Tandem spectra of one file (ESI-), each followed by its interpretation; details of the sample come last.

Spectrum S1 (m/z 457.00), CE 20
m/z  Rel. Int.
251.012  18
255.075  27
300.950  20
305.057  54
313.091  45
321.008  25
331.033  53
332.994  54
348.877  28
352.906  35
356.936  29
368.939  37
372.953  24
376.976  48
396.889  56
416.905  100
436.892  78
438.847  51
Reads as inorganic or metal-containing ion. RT = 3 s

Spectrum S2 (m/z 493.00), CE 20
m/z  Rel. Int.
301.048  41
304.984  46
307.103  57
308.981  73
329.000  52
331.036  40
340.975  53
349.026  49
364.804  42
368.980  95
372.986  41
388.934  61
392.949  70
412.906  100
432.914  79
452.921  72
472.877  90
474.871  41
Reads as inorganic or metal-containing ion. RT = 6 s

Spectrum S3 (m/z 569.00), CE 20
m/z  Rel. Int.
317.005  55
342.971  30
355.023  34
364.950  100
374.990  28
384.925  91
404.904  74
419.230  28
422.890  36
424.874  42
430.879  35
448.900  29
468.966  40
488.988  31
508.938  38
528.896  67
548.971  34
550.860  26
Reads as inorganic or metal-containing ion. RT = 7 s

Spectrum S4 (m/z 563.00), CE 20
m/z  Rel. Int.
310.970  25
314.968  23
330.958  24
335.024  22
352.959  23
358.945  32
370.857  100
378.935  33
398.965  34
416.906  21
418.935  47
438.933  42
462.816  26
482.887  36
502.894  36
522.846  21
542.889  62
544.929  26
Reads as inorganic or metal-containing ion. RT = 9 s

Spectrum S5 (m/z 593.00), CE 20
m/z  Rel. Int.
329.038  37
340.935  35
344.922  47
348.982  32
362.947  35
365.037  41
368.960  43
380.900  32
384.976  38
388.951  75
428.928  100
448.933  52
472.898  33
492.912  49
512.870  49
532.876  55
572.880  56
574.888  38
Reads as inorganic or metal-containing ion. RT = 11 s

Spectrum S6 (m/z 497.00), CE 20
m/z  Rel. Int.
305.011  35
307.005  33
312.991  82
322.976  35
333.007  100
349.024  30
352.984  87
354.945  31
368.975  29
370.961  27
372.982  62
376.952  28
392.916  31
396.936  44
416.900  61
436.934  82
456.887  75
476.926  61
Reads as inorganic or metal-containing ion. RT = 14 s

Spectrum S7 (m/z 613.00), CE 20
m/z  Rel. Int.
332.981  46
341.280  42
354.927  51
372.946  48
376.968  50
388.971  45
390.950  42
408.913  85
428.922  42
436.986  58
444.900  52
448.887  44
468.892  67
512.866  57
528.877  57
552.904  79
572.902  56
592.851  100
Reads as inorganic or metal-containing ion. RT = 15 s

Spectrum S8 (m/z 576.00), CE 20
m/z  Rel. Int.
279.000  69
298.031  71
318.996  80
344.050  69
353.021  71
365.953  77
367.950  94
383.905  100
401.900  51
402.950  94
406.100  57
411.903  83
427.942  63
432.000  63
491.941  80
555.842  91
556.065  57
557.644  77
Reads as inorganic or metal-containing ion. RT = 21 s

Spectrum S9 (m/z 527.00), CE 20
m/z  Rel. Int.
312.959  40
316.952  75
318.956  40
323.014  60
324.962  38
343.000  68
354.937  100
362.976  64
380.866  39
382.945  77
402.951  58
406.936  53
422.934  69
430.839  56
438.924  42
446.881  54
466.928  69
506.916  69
Reads as inorganic or metal-containing ion. RT = 23 s

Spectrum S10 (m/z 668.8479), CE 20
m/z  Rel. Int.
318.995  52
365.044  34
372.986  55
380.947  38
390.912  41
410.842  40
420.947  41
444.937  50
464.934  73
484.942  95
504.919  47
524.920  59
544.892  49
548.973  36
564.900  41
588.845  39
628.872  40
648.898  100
Reads as inorganic or metal-containing ion. RT = 29 s

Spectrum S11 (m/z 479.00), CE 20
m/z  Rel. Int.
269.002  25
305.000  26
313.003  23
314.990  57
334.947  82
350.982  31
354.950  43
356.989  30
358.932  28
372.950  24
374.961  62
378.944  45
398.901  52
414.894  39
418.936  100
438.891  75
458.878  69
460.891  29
Reads as inorganic or metal-containing ion. RT = 32 s

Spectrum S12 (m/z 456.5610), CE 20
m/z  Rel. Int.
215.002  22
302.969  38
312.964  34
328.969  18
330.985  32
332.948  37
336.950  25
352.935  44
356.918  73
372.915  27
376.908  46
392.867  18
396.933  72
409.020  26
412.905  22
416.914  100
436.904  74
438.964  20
Reads as inorganic or metal-containing ion. RT = 38 s

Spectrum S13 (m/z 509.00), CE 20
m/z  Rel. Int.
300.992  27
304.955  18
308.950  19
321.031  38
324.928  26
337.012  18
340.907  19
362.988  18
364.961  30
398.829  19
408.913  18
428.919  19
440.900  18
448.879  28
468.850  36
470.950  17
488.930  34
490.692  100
Reads as inorganic or metal-containing ion. RT = 39 s

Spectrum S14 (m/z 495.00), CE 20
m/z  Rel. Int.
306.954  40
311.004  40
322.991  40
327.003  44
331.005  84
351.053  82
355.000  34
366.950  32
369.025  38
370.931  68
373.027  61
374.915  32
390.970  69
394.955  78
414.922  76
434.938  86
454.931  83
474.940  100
Reads as inorganic or metal-containing ion. RT = 41 s

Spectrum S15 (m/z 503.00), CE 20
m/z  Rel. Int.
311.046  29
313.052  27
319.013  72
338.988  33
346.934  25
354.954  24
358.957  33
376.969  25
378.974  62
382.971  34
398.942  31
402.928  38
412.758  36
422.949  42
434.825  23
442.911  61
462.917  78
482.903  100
Reads as inorganic or metal-containing ion. RT = 43 s

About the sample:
Organism: Mus musculus
Mass spectrometer: ABI Sciex 5500 QTrap
Sample metadata: genotype: wild type; time: embryonic day 18.5; material: embryonic eye lens; method: precursor scan 283, negative mode, C18; sample source: Eye lens tissue; chromatography: Reversed phase; Thermo Accucore C18 (100 x 4.6mm, 2um)
Project: Deficiency in glutathione peroxidase 4 (GPX4) results in abnormal lens development and newborn cataract
Repository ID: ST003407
